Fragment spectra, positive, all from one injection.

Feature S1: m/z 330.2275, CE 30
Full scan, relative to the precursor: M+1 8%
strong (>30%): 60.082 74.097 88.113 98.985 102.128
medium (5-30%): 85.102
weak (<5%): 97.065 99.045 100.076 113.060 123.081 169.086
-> Tentative composition C17H32NO5+. Another ion of the same compound would help confirm this. Observed at 12.8 min.
Annotated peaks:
60.082 C3H10N+
74.097 C4H12N+
85.102 C6H13+
88.113 C5H14N+
102.128 C6H16N+
169.086 C9H13O3+

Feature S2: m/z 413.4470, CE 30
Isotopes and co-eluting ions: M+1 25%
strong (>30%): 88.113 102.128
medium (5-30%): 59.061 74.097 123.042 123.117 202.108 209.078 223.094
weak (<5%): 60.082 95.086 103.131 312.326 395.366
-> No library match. Candidate ion formulas, none certain: C26H57N2O+ 0.65. If right, neutral C26H56N2O, [M+H]+. Assuming C26H57N2O+: fragment formulas: 123.117 C9H15+, 102.128 C6H16N+, 88.113 C5H14N+, 74.097 C4H12N+, 59.061 C2H7N2+. Observed at 12.9 min.

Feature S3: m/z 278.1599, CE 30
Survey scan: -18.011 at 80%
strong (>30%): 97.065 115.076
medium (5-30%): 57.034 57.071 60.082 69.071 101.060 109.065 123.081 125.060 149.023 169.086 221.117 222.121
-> C12H24NO6+; most likely C12H20O6 as [M+NH4]+. No structure assigned. Observed at 13.0 min.
Annotated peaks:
57.034 C3H5O+
57.071 C4H9+
69.071 C5H9+
97.065 C6H9O+
101.060 C5H9O2+
109.065 C7H9O+
115.076 C6H11O2+
123.081 C8H11O+
125.060 C7H9O2+
149.023 C8H5O3+
169.086 C9H13O3+

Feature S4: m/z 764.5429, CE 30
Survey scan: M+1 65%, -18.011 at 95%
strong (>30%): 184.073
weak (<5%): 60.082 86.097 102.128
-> Tentative composition C40H79NO10P+. Class: Glycerophospholipids. Observed at 13.1 min.
Annotated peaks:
86.097 C5H12N+
184.073 C5H15NO4P+

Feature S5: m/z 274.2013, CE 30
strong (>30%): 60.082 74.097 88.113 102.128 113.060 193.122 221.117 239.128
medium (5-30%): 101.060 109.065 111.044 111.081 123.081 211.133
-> Tentative composition C14H28NO4+. The spectrum may be mixed. Observed at 12.7 min.
Annotated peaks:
101.060 C5H9O2+
109.065 C7H9O+
111.044 C6H7O2+
111.081 C7H11O+
113.060 C6H9O2+
123.081 C8H11O+
193.122 C12H17O2+ loss of C2H11NO2
211.133 C12H19O3+ loss of C2H9NO

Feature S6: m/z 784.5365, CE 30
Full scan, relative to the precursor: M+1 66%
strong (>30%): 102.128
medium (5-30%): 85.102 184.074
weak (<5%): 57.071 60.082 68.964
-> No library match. No confident formula. Fragments with one fitting formula: 102.128 C6H16N+, 85.102 C6H13+. Observed at 12.8 min.

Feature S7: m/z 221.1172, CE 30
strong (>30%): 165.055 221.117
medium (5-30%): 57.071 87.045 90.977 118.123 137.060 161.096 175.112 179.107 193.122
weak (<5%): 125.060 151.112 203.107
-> C13H17O3+; most likely C13H16O3 as [M+H]+. No structure assigned. Observed at 12.8 min.
Annotated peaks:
57.071 C4H9+
87.045 C4H7O2+
125.060 C7H9O2+ loss of C6H8O
137.060 C8H9O2+ loss of C5H8O
151.112 C10H15O+ loss of C3H2O2
161.096 C11H13O+ loss of C2H4O2
165.055 C9H9O3+ loss of C4H8
175.112 C12H15O+ loss of CH2O2
179.107 C11H15O2+ loss of C2H2O
193.122 C12H17O2+ loss of CO
203.107 C13H15O2+ loss of H2O
221.117 C13H17O3+ precursor

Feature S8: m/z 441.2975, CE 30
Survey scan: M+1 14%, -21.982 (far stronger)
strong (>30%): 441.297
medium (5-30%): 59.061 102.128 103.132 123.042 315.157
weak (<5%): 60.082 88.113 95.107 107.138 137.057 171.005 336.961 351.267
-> Composition C26H42NaO4+; not identified further. Another ion of the same compound would help confirm this. Observed at 13.1 min.

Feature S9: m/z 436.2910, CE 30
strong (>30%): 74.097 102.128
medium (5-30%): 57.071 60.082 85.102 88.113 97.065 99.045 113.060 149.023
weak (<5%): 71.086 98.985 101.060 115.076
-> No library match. Candidate ion formulas, none certain: C21H42NO8+ 0.82. Assuming C21H42NO8+: assigned ions: 149.023 C8H5O3+, 115.076 C6H11O2+, 113.060 C6H9O2+, 99.045 C5H7O2+, 97.065 C6H9O+, 85.102 C6H13+, 71.086 C5H11+, 57.071 C4H9+. The spectrum may be mixed. Observed at 12.8 min.

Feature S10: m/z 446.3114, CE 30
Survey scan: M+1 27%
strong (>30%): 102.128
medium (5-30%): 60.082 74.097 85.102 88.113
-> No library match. Candidate ion formulas, none certain: C23H44NO7+ 0.89. Assuming C23H44NO7+: main product ions: 102.128 C6H16N+, 88.113 C5H14N+, 85.102 C6H13+, 74.097 C4H12N+, 60.082 C3H10N+. Observed at 13.1 min.

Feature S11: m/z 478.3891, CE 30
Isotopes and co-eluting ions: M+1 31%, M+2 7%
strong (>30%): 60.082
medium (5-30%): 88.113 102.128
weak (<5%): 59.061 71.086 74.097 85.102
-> Tentative composition C29H52NO4+. Observed at 13.2 min.

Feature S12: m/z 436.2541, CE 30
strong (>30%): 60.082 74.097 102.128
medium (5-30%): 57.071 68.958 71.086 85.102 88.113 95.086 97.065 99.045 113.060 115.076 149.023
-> Tentative composition C20H38NO9+. This spectrum alone may not be enough to confirm it. The spectrum may be mixed. Observed at 12.7 min.
Annotated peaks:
57.071 C4H9+
71.086 C5H11+
85.102 C6H13+
95.086 C7H11+
97.065 C6H9O+
99.045 C5H7O2+
113.060 C6H9O2+
115.076 C6H11O2+
149.023 C8H5O3+

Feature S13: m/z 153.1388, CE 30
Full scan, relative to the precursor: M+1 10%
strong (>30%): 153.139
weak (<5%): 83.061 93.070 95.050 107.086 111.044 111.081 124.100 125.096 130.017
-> Tentative composition C9H17N2+. Observed at 12.8 min.

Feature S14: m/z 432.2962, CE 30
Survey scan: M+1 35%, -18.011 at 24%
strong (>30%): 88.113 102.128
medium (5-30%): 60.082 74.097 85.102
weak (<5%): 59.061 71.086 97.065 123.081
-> Tentative composition C22H42NO7+. Observed at 12.8 min.
Annotated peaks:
85.102 C6H13+

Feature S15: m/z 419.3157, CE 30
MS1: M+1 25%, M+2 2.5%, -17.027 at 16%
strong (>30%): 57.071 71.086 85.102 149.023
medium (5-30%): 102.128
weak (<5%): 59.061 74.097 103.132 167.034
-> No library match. No confident formula. Fragments with one fitting formula: 102.128 C6H16N+, 85.102 C6H13+, 71.086 C5H11+. Observed at 13.1 min.

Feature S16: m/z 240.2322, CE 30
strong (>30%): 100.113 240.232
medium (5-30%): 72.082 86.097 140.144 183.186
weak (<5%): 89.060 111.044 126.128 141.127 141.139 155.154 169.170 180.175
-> C15H30NO+; most likely C15H29NO as [M+H]+. No structure assigned. Observed at 13.0 min.
Annotated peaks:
72.082 C4H10N+
86.097 C5H12N+
100.113 C6H14N+
126.128 C8H16N+
140.144 C9H18N+
240.232 C15H30NO+ precursor

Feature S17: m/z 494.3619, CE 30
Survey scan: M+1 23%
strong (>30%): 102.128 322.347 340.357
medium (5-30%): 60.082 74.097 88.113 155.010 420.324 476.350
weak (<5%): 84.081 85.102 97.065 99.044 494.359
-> Likely the lipid LPE O-20:1 (C25H52NO6P, [M+H]+). Observed at 12.9 min.
Annotated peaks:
60.082 C3H10N+
74.097 C4H12N+
85.102 C6H13+
88.113 C5H14N+
102.128 C6H16N+
155.010 C3H8O5P+
322.347 C22H44N+
340.357 C22H46NO+
420.324 C22H47NO4P+ loss of C3H6O2
476.350 C25H51NO5P+ loss of H2O
494.359 C25H53NO6P+ precursor

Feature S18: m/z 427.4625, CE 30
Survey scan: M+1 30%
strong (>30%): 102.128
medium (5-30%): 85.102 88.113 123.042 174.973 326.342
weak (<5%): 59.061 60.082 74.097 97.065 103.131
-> Tentative composition C27H59N2O+. Observed at 12.8 min.
Structure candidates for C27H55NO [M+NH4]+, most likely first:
CCCCCCCCCCCCCCCCCCCCC(=O)NCCCCCC (in silico) 12%
something else 88%
Annotated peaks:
60.082 C3H10N+
74.097 C4H12N+
85.102 C6H13+
88.113 C5H14N+
102.128 C6H16N+
326.342 C21H44NO+

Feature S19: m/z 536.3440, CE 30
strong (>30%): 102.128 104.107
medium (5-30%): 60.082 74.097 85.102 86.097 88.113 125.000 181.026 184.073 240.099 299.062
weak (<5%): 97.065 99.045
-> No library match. No confident formula. Fragments with one fitting formula: 104.107 C5H14NO+, 102.128 C6H16N+, 88.113 C5H14N+, 86.097 C5H12N+, 85.102 C6H13+, 74.097 C4H12N+. Commonly read as 104.107 (choline), though other structures fit. The spectrum may be mixed. Observed at 12.7 min.

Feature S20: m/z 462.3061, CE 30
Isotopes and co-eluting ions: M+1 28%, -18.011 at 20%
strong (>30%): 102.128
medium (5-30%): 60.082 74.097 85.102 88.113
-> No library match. Candidate ion formulas, none certain: C23H44NO8+ 0.87. Fragments with one fitting formula: 102.128 C6H16N+, 88.113 C5H14N+, 85.102 C6H13+, 74.097 C4H12N+. Observed at 12.9 min.

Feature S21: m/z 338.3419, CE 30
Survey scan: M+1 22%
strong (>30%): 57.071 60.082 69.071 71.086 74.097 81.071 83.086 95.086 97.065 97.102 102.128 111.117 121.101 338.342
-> A weak lead: FA 22:1 amide, C22H43NO, [M+H]+. Observed at 12.8 min.
Annotated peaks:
57.071 C4H9+
60.082 C3H10N+
69.071 C5H9+
71.086 C5H11+
74.097 C4H12N+
81.071 C6H9+
83.086 C6H11+
95.086 C7H11+
97.065 C6H9O+
97.102 C7H13+
102.128 C6H16N+
111.117 C8H15+
121.101 C9H13+
338.342 C22H44NO+ precursor

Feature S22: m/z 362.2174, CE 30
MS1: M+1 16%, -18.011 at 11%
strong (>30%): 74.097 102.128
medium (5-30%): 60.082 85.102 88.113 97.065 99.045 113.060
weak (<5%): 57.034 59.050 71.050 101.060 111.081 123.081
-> Tentative composition C17H32NO7+. Observed at 12.8 min.
Annotated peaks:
85.102 C6H13+
97.065 C6H9O+
99.045 C5H7O2+
101.060 C5H9O2+
113.060 C6H9O2+
123.081 C8H11O+

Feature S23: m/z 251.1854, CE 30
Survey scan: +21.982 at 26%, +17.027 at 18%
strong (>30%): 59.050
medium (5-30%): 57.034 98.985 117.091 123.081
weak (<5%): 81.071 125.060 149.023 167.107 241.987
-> [M+H]+ of C12H26O5; a weak lead is Tetrapropylene glycol, CC(O)COC(C)COC(C)COC(C)CO or something close to it. Class: Organooxygen compounds. Observed at 13.0 min.
Structure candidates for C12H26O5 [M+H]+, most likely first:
Tetrapropylene glycol, CC(O)COC(C)COC(C)COC(C)CO 32%
CC(O)COCC(C)OC(C)COCC(C)O 7%
1-[2-[2-(2-hydroxypropoxy)propoxy]propoxy]propan-2-ol, CC(O)COCC(C)OCC(C)OCC(C)O 6%
3-[3-[3-(3-hydroxypropoxy)propoxy]propoxy]propan-1-ol, OCCCOCCCOCCCOCCCO 4%
something else 51%
Annotated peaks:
57.034 C3H5O+
59.050 C3H7O+
117.091 C6H13O2+
123.081 C8H11O+
167.107 C10H15O2+ loss of C2H12O3

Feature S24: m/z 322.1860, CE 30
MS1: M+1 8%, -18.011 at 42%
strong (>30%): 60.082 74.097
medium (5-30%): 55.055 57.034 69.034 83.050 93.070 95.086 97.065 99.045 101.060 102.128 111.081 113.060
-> Tentative composition C14H28NO7+. Observed at 12.9 min.
Annotated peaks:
55.055 C4H7+
57.034 C3H5O+
69.034 C4H5O+
83.050 C5H7O+
93.070 C7H9+
95.086 C7H11+
97.065 C6H9O+
99.045 C5H7O2+
101.060 C5H9O2+
111.081 C7H11O+
113.060 C6H9O2+

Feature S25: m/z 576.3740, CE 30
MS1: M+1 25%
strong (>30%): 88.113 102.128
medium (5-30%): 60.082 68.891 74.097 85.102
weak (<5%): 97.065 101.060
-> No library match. Candidate ion formulas, none certain: C29H54NO10+ 0.84. Fragments with one fitting formula: 102.128 C6H16N+, 88.113 C5H14N+, 85.102 C6H13+, 74.097 C4H12N+. Observed at 12.9 min.

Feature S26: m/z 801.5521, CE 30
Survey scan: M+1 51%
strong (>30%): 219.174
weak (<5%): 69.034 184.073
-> [M+NH4]+ of C48H69N3O6; best candidate, uncertain: Irganox 3114, CC(C)(C)c1cc(Cn2c(=O)n(Cc3cc(C(C)(C)C)c(O)c(C(C)(C)C)c3)c(=O)n(Cc3cc(C(C)(C)C)c(O)c(C(C)(C)C)c3)c2=O)cc(C(C)(C)C)c1O. Observed at 12.9 min.
Structure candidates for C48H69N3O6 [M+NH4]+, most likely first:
Irganox 3114, CC(C)(C)c1cc(Cn2c(=O)n(Cc3cc(C(C)(C)C)c(O)c(C(C)(C)C)c3)c(=O)n(Cc3cc(C(C)(C)C)c(O)c(C(C)(C)C)c3)c2=O)cc(C(C)(C)C)c1O 53%
something else 47%
Annotated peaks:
69.034 C4H5O+
219.174 C15H23O+

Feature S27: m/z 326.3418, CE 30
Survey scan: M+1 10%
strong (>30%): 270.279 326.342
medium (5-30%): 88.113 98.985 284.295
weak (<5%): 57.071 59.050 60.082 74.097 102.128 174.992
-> C21H44NO+; most likely C21H43NO as [M+H]+. No structure assigned. Observed at 12.8 min.
Annotated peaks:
59.050 C3H7O+
88.113 C5H14N+
102.128 C6H16N+
270.279 C17H36NO+ loss of C4H8
284.295 C18H38NO+ loss of C3H6
326.342 C21H44NO+ precursor

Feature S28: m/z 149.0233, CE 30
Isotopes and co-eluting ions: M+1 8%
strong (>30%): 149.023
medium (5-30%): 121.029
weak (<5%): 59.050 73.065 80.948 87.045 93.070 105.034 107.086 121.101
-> Composition C8H5O3+; not identified further. A better scan would help confirm this. Observed at 13.0 min.
Annotated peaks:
105.034 C7H5O+ loss of CO2
121.029 C7H5O2+ loss of CO
149.023 C8H5O3+ precursor

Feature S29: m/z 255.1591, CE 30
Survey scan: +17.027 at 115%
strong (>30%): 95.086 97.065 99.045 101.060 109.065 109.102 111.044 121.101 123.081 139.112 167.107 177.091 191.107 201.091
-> C14H23O4+; most likely C14H22O4 as [M+H]+. No structure assigned. Observed at 13.0 min.
Annotated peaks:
95.086 C7H11+
97.065 C6H9O+
99.045 C5H7O2+
101.060 C5H9O2+
109.065 C7H9O+
109.102 C8H13+
111.044 C6H7O2+
121.101 C9H13+
123.081 C8H11O+
139.112 C9H15O+
167.107 C10H15O2+ loss of C4H8O2
177.091 C11H13O2+ loss of C3H10O2
191.107 C12H15O2+ loss of C2H8O2

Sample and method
Organism: Homo sapiens
Instrument: Thermo Q Exactive Orbitrap
Study design: Untargeted lipidomics of MiaPaCa-2 pancreatic cancer cells compared between control and cystine limitation stress adapted (CLSA) cells. The study asks how chronic cystine limitation reprograms lipid metabolism.
Strain: MiaPaCa-2
Material: pancreatic cancer cells
Extract: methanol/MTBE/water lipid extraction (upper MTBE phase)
This injection: chromatography: Reversed phase; Cadenza CD-C18 HPLC column (3.0 μm) 2.0 mm i.d. x 150 mm length (Imtakt, CD025)
Project: The effects of cystine limitation stress adaptation (CLSA) to lipidomics changes in pancreatic cancer cells
